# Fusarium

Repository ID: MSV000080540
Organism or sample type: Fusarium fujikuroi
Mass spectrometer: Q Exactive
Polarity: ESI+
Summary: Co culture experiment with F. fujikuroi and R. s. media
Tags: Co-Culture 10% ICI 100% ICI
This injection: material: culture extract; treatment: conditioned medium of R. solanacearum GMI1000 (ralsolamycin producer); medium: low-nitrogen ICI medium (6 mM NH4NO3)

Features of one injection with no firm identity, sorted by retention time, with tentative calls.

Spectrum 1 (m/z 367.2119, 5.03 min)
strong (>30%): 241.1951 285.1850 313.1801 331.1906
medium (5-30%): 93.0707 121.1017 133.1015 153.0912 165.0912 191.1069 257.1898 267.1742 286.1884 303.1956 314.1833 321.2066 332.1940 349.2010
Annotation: Precursor loses CH2O2 to 321.2066, 3 H2O to 313.1801. Fragments: 331.1906 C20H27O4+, 285.1850 C19H25O2+. Likely formula C20H30O6 ([M+H]+, ion C20H31O6+). Estimated probability 0.87.

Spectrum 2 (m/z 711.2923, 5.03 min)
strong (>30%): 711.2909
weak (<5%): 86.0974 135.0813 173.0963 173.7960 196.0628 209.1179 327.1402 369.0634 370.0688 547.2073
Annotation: Ranked ion formulas (unconfirmed): C28H47N4O17+ 0.61. If right, neutral C28H46N4O17, [M+H]+. Assuming C28H47N4O17+: fragments: 547.2073 C25H31N4O10+, 370.0688 C17H12N3O7+, 209.1179 C12H17O3+, 173.0963 C12H13O+, 86.0974 C5H12N+.

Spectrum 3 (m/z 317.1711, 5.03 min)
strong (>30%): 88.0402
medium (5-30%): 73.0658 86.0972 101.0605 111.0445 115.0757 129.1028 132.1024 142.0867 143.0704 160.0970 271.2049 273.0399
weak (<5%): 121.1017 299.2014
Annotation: By mass alone: 132.1024 C6H14NO2+, 129.1028 C6H13N2O+, 115.0757 C6H11O2+, 111.0445 C6H7O2+, 101.0605 C5H9O2+, 88.0402 C3H6NO2+, 86.0972 C5H12N+, 73.0658 C4H9O+. Often a marker: 86.0972 (leucine or isoleucine immonium); isomers are possible. Ranked ion formulas (unconfirmed): C14H25N2O6+ 0.31.

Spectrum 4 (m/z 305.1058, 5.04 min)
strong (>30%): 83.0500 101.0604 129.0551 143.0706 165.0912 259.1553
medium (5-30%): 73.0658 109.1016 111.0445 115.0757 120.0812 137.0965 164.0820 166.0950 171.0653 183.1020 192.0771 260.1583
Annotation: By mass alone: 129.0551 C6H9O3+, 120.0812 C8H10N+, 115.0757 C6H11O2+, 111.0445 C6H7O2+, 109.1016 C8H13+, 101.0604 C5H9O2+, 83.0500 C5H7O+, 73.0658 C4H9O+. Ranked ion formulas (unconfirmed): C13H21O6S+ 0.09.

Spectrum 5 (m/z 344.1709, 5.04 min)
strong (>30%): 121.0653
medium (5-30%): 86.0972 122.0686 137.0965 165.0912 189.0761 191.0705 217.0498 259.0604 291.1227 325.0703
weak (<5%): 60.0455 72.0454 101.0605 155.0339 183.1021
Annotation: Ranked ion formulas (unconfirmed): C16H26NO7+ 0.53. Assuming C16H26NO7+: assigned ions: 291.1227 C16H19O5+, 189.0761 C8H13O5+, 165.0912 C10H13O2+.

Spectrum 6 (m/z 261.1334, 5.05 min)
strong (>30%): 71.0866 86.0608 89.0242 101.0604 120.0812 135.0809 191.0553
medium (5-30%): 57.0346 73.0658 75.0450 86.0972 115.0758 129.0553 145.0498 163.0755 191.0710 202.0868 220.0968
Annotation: Precursor loses C6H10O4 to 115.0758. By mass alone: 129.0553 C6H9O3+, 120.0812 C8H10N+, 101.0604 C5H9O2+, 89.0242 C3H5O3+, 86.0972 C5H12N+, 86.0608 C4H8NO+, 73.0658 C4H9O+, 71.0866 C5H11+. Often a marker: 120.0812 (phenylalanine immonium), 86.0972 (leucine or isoleucine immonium); isomers are possible.

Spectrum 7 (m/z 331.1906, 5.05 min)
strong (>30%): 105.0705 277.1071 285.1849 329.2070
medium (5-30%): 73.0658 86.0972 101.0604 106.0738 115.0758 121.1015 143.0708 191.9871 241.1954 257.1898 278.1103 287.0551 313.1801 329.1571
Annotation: Precursor loses H2O to 313.1801. By mass alone: 143.0708 C7H11O3+, 121.1015 C9H13+, 115.0758 C6H11O2+, 105.0705 C8H9+, 101.0604 C5H9O2+, 86.0972 C5H12N+, 73.0658 C4H9O+. Often a marker: 86.0972 (leucine or isoleucine immonium); isomers are possible.

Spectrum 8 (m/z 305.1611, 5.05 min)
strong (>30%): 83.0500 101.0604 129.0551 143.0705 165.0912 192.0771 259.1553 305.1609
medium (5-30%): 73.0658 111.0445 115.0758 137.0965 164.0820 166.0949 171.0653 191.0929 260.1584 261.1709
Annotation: Ranked ion formulas (unconfirmed): C15H21N4O3+ 0.82. If right, neutral C15H20N4O3, [M+H]+. Assuming C15H21N4O3+: peaks explained: 259.1553 C14H19N4O+, 165.0912 C10H13O2+, 101.0604 C5H9O2+, 83.0500 C5H7O+.

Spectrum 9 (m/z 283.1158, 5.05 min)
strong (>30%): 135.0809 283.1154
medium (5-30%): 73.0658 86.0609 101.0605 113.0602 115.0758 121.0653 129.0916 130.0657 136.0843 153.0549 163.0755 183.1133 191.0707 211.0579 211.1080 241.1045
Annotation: By mass alone: 130.0657 C9H8N+, 129.0916 C7H13O2+, 115.0758 C6H11O2+, 113.0602 C6H9O2+, 101.0605 C5H9O2+, 86.0609 C4H8NO+, 73.0658 C4H9O+. Often a marker: 130.0657 (indole methylene); isomers are possible.

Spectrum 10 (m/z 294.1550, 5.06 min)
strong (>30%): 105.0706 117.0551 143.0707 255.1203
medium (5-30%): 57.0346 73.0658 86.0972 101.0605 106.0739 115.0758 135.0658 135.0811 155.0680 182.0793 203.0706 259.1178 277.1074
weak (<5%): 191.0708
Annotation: Precursor loses H2O + NH3 to 259.1178. Tentative composition C12H24NO7+. This ion alone may not settle the call. Estimated probability 0.72.

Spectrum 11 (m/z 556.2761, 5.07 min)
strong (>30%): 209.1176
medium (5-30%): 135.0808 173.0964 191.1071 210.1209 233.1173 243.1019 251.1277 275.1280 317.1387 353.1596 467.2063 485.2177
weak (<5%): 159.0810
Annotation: Ranked ion formulas (unconfirmed): C27H42NO11+ 0.56. If right, neutral C27H38O11, [M+NH4]+. Assuming C27H42NO11+: main product ions: 233.1173 C14H17O3+, 209.1176 C12H17O3+, 173.0964 C12H13O+.

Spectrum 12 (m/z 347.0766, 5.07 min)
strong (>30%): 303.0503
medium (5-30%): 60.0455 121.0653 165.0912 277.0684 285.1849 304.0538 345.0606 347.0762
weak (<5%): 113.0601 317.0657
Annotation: Tentative composition C17H15O8+. This scan alone may not settle the call. Estimated probability 0.66.

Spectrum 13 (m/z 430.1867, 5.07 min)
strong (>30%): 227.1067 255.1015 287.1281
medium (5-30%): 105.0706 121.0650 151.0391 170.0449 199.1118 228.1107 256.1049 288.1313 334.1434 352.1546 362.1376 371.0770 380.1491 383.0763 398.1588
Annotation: Precursor loses C8H13NO5 to 227.1067. Main product ions: 287.1281 C17H19O4+, 255.1015 C16H15O3+, 227.1067 C15H15O2+, 170.0449 C7H8NO4+. Likely formula C23H27NO7 ([M+H]+, ion C23H28NO7+). Estimated probability 0.80.

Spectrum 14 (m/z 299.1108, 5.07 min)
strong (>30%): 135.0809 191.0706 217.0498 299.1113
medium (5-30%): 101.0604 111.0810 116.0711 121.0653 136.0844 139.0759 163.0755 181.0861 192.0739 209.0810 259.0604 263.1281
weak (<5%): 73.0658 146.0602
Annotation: By mass alone: 116.0711 C5H10NO2+, 111.0810 C7H11O+, 101.0604 C5H9O2+, 73.0658 C4H9O+.

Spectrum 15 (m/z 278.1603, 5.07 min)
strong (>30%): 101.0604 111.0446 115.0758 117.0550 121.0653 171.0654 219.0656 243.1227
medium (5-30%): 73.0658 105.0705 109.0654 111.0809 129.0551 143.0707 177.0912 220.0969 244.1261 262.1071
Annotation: By mass alone: 129.0551 C6H9O3+, 117.0550 C5H9O3+, 115.0758 C6H11O2+, 111.0809 C7H11O+, 101.0604 C5H9O2+, 73.0658 C4H9O+. Ranked ion formulas (unconfirmed): C12H24NO6+ 0.37.

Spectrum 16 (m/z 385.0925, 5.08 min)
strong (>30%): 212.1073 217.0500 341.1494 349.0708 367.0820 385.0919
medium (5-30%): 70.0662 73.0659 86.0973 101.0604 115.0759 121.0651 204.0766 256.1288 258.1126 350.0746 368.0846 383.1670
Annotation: Precursor loses H2O to 367.0820. By mass alone: 115.0759 C6H11O2+, 101.0604 C5H9O2+, 86.0973 C5H12N+, 73.0659 C4H9O+, 70.0662 C4H8N+. Often a marker: 86.0973 (leucine or isoleucine immonium); isomers are possible.

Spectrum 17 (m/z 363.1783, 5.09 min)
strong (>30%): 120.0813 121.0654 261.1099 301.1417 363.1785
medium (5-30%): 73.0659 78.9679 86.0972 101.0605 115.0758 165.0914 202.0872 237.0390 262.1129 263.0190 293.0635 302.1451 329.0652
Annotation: By mass alone: 120.0813 C8H10N+, 115.0758 C6H11O2+, 101.0605 C5H9O2+, 86.0972 C5H12N+, 73.0659 C4H9O+. Often a marker: 120.0813 (phenylalanine immonium); isomers are possible.

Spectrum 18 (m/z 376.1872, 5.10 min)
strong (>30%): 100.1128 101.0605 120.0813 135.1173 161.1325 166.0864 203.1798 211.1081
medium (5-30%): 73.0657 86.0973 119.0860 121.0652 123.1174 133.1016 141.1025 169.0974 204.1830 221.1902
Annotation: By mass alone: 161.1325 C12H17+, 135.1173 C10H15+, 133.1016 C10H13+, 123.1174 C9H15+, 120.0813 C8H10N+, 119.0860 C9H11+, 101.0605 C5H9O2+, 100.1128 C6H14N+. Often a marker: 120.0813 (phenylalanine immonium); isomers are possible. Ranked ion formulas (unconfirmed): C19H26N3O5+ 0.40.

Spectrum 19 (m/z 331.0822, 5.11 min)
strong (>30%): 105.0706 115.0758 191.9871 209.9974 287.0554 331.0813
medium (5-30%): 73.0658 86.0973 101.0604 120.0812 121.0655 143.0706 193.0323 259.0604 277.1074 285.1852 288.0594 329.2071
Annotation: By mass alone: 120.0812 C8H10N+, 115.0758 C6H11O2+, 105.0706 C8H9+, 101.0604 C5H9O2+, 86.0973 C5H12N+, 73.0658 C4H9O+.

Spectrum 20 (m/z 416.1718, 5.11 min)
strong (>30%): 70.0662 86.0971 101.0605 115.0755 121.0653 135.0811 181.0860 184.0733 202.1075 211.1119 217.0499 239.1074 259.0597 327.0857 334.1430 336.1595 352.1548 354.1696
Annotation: By mass alone: 101.0605 C5H9O2+, 86.0971 C5H12N+, 70.0662 C4H8N+. Often a marker: 70.0662 (proline immonium); isomers are possible. Ranked ion formulas (unconfirmed): C22H26NO7+ 0.24.

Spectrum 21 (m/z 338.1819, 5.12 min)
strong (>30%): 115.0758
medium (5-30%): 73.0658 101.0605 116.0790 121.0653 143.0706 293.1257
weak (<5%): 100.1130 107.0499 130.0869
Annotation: Main product ions: 293.1257 C13H17N4O4+, 143.0706 C7H11O3+, 130.0869 C6H12NO2+, 115.0758 C6H11O2+, 101.0605 C5H9O2+, 73.0658 C4H9O+. Tentative composition C15H24N5O4+. Estimated probability 0.60.

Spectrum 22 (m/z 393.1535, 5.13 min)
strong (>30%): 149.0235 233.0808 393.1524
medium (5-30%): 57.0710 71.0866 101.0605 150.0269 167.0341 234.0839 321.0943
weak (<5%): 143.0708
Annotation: Peaks explained: 233.0808 C13H13O4+, 149.0235 C8H5O3+. Tentative composition C20H25O8+. Estimated probability 0.51.

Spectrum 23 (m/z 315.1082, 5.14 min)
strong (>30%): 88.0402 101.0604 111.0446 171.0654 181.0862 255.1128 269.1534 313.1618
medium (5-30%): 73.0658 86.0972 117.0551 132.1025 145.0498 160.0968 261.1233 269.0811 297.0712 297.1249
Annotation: By mass alone: 132.1025 C6H14NO2+, 117.0551 C5H9O3+, 111.0446 C6H7O2+, 101.0604 C5H9O2+, 88.0402 C3H6NO2+, 86.0972 C5H12N+, 73.0658 C4H9O+. Often a marker: 86.0972 (leucine or isoleucine immonium); isomers are possible. Ranked ion formulas (unconfirmed): C15H15N4O4+ 0.28.

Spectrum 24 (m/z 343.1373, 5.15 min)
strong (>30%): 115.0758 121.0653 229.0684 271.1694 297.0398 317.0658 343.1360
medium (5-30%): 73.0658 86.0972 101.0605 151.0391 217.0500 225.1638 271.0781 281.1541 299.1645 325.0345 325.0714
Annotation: By mass alone: 115.0758 C6H11O2+, 101.0605 C5H9O2+, 86.0972 C5H12N+, 73.0658 C4H9O+. Often a marker: 86.0972 (leucine or isoleucine immonium); isomers are possible.

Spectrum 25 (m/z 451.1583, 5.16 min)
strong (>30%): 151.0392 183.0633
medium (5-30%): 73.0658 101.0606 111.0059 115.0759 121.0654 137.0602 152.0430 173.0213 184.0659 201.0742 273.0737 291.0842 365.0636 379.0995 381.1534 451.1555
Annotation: By mass alone: 115.0759 C6H11O2+, 101.0606 C5H9O2+, 73.0658 C4H9O+. Ranked ion formulas (unconfirmed): C21H22F3N4O4+ 0.12.
